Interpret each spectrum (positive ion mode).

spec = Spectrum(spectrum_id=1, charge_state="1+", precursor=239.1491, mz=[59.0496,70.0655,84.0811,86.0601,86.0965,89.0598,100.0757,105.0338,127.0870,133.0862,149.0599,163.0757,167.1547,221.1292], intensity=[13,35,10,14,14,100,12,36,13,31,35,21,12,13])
Low-mass fragments fit 167.1547 C10H19N2+, 133.0862 C6H13O3+, 127.0870 C6H11N2O+, 100.0757 C5H10NO+, 89.0598 C4H9O2+, 86.0965 C5H12N+, 86.0601 C4H8NO+, 84.0811 C5H10N+, 70.0655 C4H8N+, 59.0496 C3H7O+. Commonly read as 133.0862 (polyethylene glycol unit), 89.0598 (polyethylene glycol unit), 70.0655 (proline immonium), though other structures fit. tR 64 s.

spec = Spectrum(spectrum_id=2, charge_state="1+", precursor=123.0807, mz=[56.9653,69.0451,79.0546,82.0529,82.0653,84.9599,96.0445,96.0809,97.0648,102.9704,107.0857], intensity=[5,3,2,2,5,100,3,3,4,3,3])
Ion formula probably C8H11O+. This scan alone may not settle the call. Much of the strong signal is not assigned to this ion. tR 64 s.

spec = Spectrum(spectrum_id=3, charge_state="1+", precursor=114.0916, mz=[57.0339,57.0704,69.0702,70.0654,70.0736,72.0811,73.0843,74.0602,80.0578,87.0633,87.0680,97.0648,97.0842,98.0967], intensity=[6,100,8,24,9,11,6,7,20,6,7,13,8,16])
C6H12NO+; most likely C6H11NO as [M+H]+. No structure assigned. tR 64 s.
Peaks:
- 57.0339 = C3H5O+
- 57.0704 = C4H9+
- 69.0702 = C5H9+
- 70.0654 = C4H8N+
- 72.0811 = C4H10N+
- 74.0602 = C3H8NO+
- 97.0648 = C6H9O+

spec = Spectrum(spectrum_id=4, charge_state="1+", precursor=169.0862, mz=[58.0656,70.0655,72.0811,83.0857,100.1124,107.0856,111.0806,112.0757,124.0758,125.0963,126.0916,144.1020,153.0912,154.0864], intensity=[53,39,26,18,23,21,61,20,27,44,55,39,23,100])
Precursor loses CO2 to 125.0963, C3H2O3 to 83.0857. Low-mass fragments fit 125.0963 C8H13O+, 124.0758 C7H10NO+, 112.0757 C6H10NO+, 111.0806 C7H11O+, 107.0856 C8H11+, 83.0857 C6H11+, 58.0656 C3H8N+. tR 65 s.

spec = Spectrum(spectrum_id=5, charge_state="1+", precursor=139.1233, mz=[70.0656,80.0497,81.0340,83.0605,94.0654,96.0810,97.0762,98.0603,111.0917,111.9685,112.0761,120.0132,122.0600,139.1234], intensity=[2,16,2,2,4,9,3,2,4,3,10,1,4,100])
Ion formula probably C8H15N2+. tR 65 s.
Peaks:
- 70.0656 = C4H8N+
- 80.0497 = C5H6N+
- 83.0605 = C4H7N2+
- 94.0654 = C6H8N+
- 96.0810 = C6H10N+
- 97.0762 = C5H9N2+
- 111.0917 = C6H11N2+
- 139.1234 = precursor

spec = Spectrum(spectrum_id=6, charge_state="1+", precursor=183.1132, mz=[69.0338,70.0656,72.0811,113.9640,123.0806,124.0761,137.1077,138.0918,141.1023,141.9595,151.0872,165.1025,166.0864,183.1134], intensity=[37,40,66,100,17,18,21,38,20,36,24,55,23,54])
Ion formula C9H15N2O2+; adduct and structure open. tR 65 s.
Peaks:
- 69.0338 = C4H5O+
- 70.0656 = C4H8N+
- 72.0811 = C4H10N+
- 124.0761 = C7H10NO+
- 137.1077 = C8H13N2+
- 138.0918 = C8H12NO+
- 141.1023 = C7H13N2O+
- 151.0872 = C8H11N2O+
- 165.1025 = C9H13N2O+
- 166.0864 = C9H12NO2+
- 183.1134 = precursor

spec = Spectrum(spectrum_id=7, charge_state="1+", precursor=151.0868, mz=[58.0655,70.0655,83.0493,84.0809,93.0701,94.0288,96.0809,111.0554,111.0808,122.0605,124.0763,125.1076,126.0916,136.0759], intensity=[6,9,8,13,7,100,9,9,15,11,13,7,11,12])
C8H11N2O+; most likely C8H10N2O as [M+H]+. No structure assigned. tR 65 s.
Peaks:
- 58.0655 = C3H8N+
- 70.0655 = C4H8N+
- 83.0493 = C5H7O+
- 84.0809 = C5H10N+
- 93.0701 = C7H9+
- 94.0288 = C5H4NO+
- 96.0809 = C6H10N+
- 111.0554 = C5H7N2O+
- 111.0808 = C7H11O+
- 122.0605 = C7H8NO+
- 124.0763 = C7H10NO+

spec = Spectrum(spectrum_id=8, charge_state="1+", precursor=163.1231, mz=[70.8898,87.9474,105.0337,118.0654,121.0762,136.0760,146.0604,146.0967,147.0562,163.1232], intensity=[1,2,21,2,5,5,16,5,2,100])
Ion formula C10H15N2+; adduct and structure open. tR 66 s.

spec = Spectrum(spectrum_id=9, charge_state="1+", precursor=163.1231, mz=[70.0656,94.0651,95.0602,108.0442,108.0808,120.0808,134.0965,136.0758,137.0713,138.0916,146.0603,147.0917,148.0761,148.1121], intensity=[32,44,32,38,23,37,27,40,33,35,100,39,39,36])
Ion formula C10H15N2+; adduct and structure open. Much of the strong signal is not assigned to this ion. tR 66 s.

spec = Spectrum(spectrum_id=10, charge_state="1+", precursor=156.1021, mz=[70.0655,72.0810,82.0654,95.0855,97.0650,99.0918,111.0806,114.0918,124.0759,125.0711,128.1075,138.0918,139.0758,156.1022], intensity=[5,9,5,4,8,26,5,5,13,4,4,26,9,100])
C8H14NO2+; most likely C8H13NO2 as [M+H]+. No structure assigned. tR 66 s.
Peaks:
- 70.0655 = C4H8N+
- 72.0810 = C4H10N+
- 82.0654 = C5H8N+
- 95.0855 = C7H11+
- 97.0650 = C6H9O+
- 111.0806 = C7H11O+
- 114.0918 = C6H12NO+
- 124.0759 = C7H10NO+
- 128.1075 = C7H14NO+
- 138.0918 = C8H12NO+
- 139.0758 = C8H11O2+
- 156.1022 = precursor

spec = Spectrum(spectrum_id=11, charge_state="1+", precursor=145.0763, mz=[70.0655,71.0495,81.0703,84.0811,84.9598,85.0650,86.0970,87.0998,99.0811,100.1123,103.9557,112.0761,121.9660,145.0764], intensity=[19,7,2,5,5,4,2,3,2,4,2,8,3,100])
Ion formula C9H9N2+; adduct and structure open. tR 66 s.

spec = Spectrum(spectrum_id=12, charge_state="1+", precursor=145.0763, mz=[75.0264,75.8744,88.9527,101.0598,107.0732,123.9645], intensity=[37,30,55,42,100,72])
Ion formula probably C9H9N2+. This scan alone may not settle the call. Much of the strong signal is not assigned to this ion. tR 66 s.

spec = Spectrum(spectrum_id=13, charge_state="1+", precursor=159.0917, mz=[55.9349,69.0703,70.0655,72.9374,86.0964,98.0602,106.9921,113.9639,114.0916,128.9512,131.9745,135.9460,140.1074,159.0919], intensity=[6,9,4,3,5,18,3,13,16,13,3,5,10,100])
Ion formula probably C10H11N2+. This scan alone may not settle the call. tR 67 s.

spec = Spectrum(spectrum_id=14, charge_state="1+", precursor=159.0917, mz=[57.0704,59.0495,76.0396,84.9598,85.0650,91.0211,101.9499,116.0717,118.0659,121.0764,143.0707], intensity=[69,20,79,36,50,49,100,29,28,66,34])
Ion formula C10H11N2+; adduct and structure open. This scan alone may not settle the call. Much of the strong signal is not assigned to this ion. tR 68 s.

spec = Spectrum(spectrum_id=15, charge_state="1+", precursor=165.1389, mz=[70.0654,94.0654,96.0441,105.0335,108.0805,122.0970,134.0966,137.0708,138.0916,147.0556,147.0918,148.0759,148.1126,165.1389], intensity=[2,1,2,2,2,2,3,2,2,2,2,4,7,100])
Ion formula C10H17N2+; adduct and structure open. tR 68 s.

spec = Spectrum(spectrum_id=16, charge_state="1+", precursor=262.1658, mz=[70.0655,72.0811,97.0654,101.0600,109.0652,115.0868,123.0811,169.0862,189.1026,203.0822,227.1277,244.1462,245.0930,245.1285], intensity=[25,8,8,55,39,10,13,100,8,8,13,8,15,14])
Ion formula probably C12H24NO5+. tR 68 s.
Peaks:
- 97.0654 = C6H9O+
- 101.0600 = C5H9O2+
- 109.0652 = C7H9O+
- 169.0862 = C9H13O3+
- 227.1277 = C12H19O4+

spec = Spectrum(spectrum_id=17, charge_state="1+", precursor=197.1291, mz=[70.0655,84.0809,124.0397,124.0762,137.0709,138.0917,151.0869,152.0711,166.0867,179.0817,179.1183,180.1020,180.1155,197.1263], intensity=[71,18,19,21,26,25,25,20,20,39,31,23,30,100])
Precursor loses NH3 to 180.1020, H2O to 179.1183, C2H7N to 152.0711, C2H6O to 151.0869. Low-mass fragments fit 166.0867 C9H12NO2+, 152.0711 C8H10NO2+, 151.0869 C8H11N2O+, 138.0917 C8H12NO+, 137.0709 C7H9N2O+, 124.0762 C7H10NO+, 124.0397 C6H6NO2+, 84.0809 C5H10N+, 70.0655 C4H8N+. Commonly read as 84.0809 (lysine or pipecolate immonium), 70.0655 (proline immonium), though other structures fit. tR 69 s.

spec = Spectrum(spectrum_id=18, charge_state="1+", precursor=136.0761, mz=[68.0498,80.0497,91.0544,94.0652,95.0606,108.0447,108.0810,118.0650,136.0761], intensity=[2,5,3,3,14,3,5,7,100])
Ion formula C8H10NO+; adduct and structure open. tR 69 s.
Peaks:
- 68.0498 = C4H6N+
- 80.0497 = C5H6N+
- 91.0544 = C7H7+
- 94.0652 = C6H8N+
- 108.0447 = C6H6NO+
- 108.0810 = C7H10N+
- 118.0650 = C8H8N+
- 136.0761 = precursor

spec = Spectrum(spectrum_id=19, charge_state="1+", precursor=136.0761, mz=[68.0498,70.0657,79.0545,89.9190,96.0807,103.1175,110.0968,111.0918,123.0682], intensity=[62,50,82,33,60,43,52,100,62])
Ion formula C8H10NO+; adduct and structure open. This scan alone may not settle the call. tR 69 s.
Peaks:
- 68.0498 = C4H6N+
- 70.0657 = C4H8N+
- 79.0545 = C6H7+

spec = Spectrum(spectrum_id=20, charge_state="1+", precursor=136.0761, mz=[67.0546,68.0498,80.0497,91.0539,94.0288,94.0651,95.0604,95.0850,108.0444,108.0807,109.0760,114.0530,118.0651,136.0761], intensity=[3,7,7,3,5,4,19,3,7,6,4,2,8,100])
Ion formula C8H10NO+; adduct and structure open. tR 69 s.
Peaks:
- 67.0546 = C5H7+
- 68.0498 = C4H6N+
- 80.0497 = C5H6N+
- 91.0539 = C7H7+
- 94.0288 = C5H4NO+
- 94.0651 = C6H8N+
- 108.0444 = C6H6NO+
- 108.0807 = C7H10N+
- 118.0651 = C8H8N+
- 136.0761 = precursor

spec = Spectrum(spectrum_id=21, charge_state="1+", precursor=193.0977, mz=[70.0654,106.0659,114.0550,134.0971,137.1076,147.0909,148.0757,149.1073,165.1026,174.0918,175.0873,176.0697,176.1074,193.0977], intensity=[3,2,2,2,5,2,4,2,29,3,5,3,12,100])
Ion formula probably C10H13N2O2+. tR 69 s.
Peaks:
- 70.0654 = C4H8N+
- 106.0659 = C7H8N+
- 114.0550 = C5H8NO2+
- 134.0971 = C9H12N+
- 137.1076 = C8H13N2+
- 148.0757 = C9H10NO+
- 149.1073 = C9H13N2+
- 165.1026 = C9H13N2O+
- 175.0873 = C10H11N2O+
- 193.0977 = precursor
Chance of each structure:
- O=C1C2CCCN2C(=O)C2=CCCN12 as [M+H]+ (in silico), p=13%
- Pelopurin A, O=C1C2CCCN2C(=O)C2(O)CCCN12 as [M+H-H2O]+, p=4%
- none of these, p=83%

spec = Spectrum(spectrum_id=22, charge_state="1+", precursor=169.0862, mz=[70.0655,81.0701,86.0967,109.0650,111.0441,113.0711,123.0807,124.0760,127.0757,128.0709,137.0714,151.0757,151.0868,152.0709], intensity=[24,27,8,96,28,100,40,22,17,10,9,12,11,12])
Precursor loses H2O to 151.0757, C2H2O to 127.0757, C2H4O2 to 109.0650. Low-mass fragments fit 151.0757 C9H11O2+, 137.0714 C7H9N2O+, 128.0709 C6H10NO2+, 127.0757 C7H11O2+, 124.0760 C7H10NO+, 113.0711 C5H9N2O+, 111.0441 C6H7O2+, 109.0650 C7H9O+, 81.0701 C6H9+. tR 70 s.

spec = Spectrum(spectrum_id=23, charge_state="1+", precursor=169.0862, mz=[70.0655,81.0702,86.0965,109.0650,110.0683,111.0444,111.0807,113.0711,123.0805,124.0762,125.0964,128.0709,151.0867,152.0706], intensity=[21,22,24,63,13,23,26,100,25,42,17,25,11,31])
Precursor loses CO2 to 125.0964, C2H4O2 to 109.0650. Low-mass fragments fit 128.0709 C6H10NO2+, 125.0964 C8H13O+, 124.0762 C7H10NO+, 113.0711 C5H9N2O+, 111.0807 C7H11O+, 111.0444 C6H7O2+, 109.0650 C7H9O+, 81.0702 C6H9+. tR 70 s.

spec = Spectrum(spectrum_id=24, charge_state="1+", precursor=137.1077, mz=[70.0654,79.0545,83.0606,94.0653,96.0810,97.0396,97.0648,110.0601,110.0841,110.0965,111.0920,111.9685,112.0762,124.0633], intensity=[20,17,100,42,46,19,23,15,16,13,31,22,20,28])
Ion formula probably C8H13N2+. May be an in-source fragment. tR 71 s.
Peaks:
- 70.0654 = C4H8N+
- 79.0545 = C6H7+
- 83.0606 = C4H7N2+
- 94.0653 = C6H8N+
- 96.0810 = C6H10N+
- 110.0965 = C7H12N+
- 111.0920 = C6H11N2+

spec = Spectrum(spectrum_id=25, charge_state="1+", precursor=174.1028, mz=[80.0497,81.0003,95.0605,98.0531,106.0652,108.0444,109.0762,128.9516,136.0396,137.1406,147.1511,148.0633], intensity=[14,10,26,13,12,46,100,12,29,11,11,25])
Ion formula probably C10H12N3+. Much of the strong signal is not assigned to this ion. tR 71 s.

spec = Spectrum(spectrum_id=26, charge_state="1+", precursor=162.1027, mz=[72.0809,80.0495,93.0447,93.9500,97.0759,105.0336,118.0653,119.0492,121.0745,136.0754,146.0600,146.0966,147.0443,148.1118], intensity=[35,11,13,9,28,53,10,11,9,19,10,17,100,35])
Ion formula C9H12N3+; adduct and structure open. This scan alone may not settle the call. Much of the strong signal is not assigned to this ion. tR 71 s.

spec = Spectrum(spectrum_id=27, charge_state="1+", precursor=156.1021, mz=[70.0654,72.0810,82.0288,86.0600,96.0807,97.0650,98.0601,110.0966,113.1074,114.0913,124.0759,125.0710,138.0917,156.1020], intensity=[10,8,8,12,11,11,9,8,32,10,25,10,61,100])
C8H14NO2+; most likely C8H13NO2 as [M+H]+. No structure assigned. tR 72 s.
Peaks:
- 70.0654 = C4H8N+
- 72.0810 = C4H10N+
- 82.0288 = C4H4NO+
- 86.0600 = C4H8NO+
- 96.0807 = C6H10N+
- 97.0650 = C6H9O+
- 98.0601 = C5H8NO+
- 110.0966 = C7H12N+
- 114.0913 = C6H12NO+
- 124.0759 = C7H10NO+
- 138.0917 = C8H12NO+
- 156.1020 = precursor

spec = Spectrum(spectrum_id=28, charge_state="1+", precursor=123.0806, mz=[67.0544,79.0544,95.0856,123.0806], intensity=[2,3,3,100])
C8H11O+; most likely C8H10O as [M+H]+. No structure assigned. tR 72 s.
Peaks:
- 67.0544 = C5H7+
- 79.0544 = C6H7+
- 95.0856 = C7H11+
Chance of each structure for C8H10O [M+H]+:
- 2-Phenylethanol, OCCc1ccccc1, p=15%
- 2,6-Xylenol, Cc1cccc(C)c1O, p=6%
- 2,3-dimethylphenol, Cc1cccc(O)c1C, p=4%
- 2,4-dimethylphenol, Cc1ccc(O)c(C)c1, p=4%
- 2-Ethylphenol, CCc1ccccc1O, p=3%
- none of these, p=68%

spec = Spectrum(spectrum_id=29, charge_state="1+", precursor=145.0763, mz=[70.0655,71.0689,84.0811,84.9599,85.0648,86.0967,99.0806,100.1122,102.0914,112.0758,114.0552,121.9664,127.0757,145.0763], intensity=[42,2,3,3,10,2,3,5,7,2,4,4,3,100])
Ion formula C9H9N2+; adduct and structure open. tR 72 s.

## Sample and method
Organism or sample type: Homo sapiens
Acquired on: Q Exactive
Material: tooth crown (enamel and dentin)
Treatment: peroxymonosulfate bleaching
Method: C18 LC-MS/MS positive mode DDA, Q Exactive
Data set: phase 3 300 human teeth samples
